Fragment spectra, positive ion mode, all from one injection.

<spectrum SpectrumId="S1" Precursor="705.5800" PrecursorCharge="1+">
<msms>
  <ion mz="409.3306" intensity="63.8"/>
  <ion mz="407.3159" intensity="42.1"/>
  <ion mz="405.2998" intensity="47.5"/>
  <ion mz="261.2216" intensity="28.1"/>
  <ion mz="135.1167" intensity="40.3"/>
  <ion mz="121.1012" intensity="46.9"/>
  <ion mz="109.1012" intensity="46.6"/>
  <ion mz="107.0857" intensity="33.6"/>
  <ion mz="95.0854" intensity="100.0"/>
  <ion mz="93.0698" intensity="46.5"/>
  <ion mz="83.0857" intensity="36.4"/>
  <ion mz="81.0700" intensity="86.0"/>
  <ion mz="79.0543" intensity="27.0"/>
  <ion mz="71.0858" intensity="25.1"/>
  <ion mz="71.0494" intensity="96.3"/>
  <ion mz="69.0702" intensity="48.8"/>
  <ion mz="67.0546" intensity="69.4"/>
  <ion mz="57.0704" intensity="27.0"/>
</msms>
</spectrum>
Low-mass fragments fit 135.1167 C10H15+, 121.1012 C9H13+, 109.1012 C8H13+, 107.0857 C8H11+, 95.0854 C7H11+, 93.0698 C7H9+, 83.0857 C6H11+, 81.0700 C6H9+, 79.0543 C6H7+, 71.0858 C5H11+, 71.0494 C4H7O+, 69.0702 C5H9+, 67.0546 C5H7+, 57.0704 C4H9+. Candidate ion formulas, none certain: C47H77O4+ (100% of fragment height). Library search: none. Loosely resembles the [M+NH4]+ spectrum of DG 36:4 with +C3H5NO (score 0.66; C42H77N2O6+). Eluted at 684 s.

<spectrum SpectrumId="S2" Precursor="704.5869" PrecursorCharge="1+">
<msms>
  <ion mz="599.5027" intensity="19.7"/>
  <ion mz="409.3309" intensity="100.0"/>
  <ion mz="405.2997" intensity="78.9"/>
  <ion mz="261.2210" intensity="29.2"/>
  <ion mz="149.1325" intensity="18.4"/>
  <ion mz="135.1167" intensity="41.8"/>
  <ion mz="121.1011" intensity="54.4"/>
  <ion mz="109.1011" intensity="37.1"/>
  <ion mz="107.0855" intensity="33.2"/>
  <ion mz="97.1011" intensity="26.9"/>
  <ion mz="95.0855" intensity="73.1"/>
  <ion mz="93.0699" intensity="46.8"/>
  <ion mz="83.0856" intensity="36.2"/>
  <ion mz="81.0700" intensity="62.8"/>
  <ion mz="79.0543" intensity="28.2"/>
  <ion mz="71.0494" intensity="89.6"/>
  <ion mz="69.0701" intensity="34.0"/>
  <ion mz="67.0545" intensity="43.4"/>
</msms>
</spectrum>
Low-mass fragments fit 149.1325 C11H17+, 135.1167 C10H15+, 121.1011 C9H13+, 109.1011 C8H13+, 107.0855 C8H11+, 97.1011 C7H13+, 95.0855 C7H11+, 93.0699 C7H9+, 83.0856 C6H11+, 81.0700 C6H9+, 79.0543 C6H7+, 71.0494 C4H7O+, 69.0701 C5H9+, 67.0545 C5H7+. Formula: undetermined. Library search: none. Eluted at 686 s.

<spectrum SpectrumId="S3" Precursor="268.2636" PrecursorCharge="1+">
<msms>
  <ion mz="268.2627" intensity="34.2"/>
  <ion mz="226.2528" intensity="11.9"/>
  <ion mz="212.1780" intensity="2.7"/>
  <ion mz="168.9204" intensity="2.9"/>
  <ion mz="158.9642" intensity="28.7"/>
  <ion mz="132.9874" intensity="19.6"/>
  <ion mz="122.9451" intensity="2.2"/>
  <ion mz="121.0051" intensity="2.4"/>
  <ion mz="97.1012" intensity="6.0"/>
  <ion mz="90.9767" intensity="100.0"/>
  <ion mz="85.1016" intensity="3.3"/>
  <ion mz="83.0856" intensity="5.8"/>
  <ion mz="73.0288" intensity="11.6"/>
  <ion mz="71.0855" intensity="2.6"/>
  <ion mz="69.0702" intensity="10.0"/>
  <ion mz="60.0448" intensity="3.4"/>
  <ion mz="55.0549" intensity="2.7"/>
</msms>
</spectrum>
Best ion formula, uncertain: C17H34NO+. This spectrum alone may not be enough to confirm it. Some main peaks are unassigned, so the spectrum may be mixed. Eluted at 688 s.

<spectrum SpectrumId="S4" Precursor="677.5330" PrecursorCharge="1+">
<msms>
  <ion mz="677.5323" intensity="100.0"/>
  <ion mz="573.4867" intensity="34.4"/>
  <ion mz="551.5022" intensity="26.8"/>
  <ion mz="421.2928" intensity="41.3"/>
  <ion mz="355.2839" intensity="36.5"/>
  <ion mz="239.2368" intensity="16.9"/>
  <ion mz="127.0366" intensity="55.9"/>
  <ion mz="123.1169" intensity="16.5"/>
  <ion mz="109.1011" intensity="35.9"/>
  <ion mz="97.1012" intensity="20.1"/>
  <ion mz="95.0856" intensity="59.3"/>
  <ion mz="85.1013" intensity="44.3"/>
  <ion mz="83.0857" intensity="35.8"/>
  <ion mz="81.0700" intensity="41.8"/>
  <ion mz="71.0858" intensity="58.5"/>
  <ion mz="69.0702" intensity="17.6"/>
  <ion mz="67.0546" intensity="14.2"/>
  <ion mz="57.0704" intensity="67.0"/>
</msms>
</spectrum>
Low-mass fragments fit 123.1169 C9H15+, 109.1011 C8H13+, 97.1012 C7H13+, 95.0856 C7H11+, 85.1013 C6H13+, 83.0857 C6H11+, 81.0700 C6H9+, 71.0858 C5H11+, 69.0702 C5H9+, 67.0546 C5H7+, 57.0704 C4H9+. Formula: undetermined. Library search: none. Eluted at 696 s.

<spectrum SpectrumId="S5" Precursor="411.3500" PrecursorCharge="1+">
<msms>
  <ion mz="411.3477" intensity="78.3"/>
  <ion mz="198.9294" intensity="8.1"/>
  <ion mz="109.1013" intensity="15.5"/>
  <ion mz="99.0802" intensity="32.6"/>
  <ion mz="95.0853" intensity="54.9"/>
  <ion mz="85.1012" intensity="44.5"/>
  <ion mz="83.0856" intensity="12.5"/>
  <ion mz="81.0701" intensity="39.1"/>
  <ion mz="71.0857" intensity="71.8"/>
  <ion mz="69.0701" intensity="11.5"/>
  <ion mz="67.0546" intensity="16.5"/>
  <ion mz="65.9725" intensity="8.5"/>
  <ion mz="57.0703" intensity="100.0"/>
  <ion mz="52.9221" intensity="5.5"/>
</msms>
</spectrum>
Low-mass fragments fit 109.1013 C8H13+, 99.0802 C6H11O+, 95.0853 C7H11+, 85.1012 C6H13+, 83.0856 C6H11+, 81.0701 C6H9+, 71.0857 C5H11+, 69.0701 C5H9+, 67.0546 C5H7+, 57.0703 C4H9+. Formula: undetermined. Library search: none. Eluted at 699 s.

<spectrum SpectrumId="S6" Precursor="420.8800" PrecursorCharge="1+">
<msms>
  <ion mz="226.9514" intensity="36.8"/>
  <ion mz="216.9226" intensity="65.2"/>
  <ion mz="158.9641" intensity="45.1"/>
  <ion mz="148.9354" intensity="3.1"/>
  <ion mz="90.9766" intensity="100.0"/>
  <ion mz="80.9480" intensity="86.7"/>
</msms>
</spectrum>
Reads as inorganic or metal-containing ion. (p = 0.80). Eluted at 708 s.

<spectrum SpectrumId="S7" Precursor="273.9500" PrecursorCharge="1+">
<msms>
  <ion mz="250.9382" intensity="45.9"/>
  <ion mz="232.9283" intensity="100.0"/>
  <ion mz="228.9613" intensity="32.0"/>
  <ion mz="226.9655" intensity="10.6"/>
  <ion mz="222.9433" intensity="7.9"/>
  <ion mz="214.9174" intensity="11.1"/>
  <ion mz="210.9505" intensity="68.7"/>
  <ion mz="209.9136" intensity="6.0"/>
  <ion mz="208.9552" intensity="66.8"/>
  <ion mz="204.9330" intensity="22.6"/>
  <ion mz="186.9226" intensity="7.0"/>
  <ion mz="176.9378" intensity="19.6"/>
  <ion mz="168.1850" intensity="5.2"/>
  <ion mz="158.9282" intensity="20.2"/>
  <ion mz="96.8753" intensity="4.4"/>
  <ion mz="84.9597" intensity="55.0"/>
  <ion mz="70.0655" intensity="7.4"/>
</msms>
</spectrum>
Reads as inorganic or metal-containing ion. (p = 0.80). Eluted at 730 s.

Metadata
Source given for the study: food fermentation metagenome
Mass spectrometer: Q Exactive
Preparation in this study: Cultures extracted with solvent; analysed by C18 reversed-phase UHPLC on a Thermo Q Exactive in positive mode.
Method: C18 RP-UHPLC positive, Q Exactive
Data set: cheese cultures - Jan 2018
Tags: cheese, bacteria, fungi, untargeted
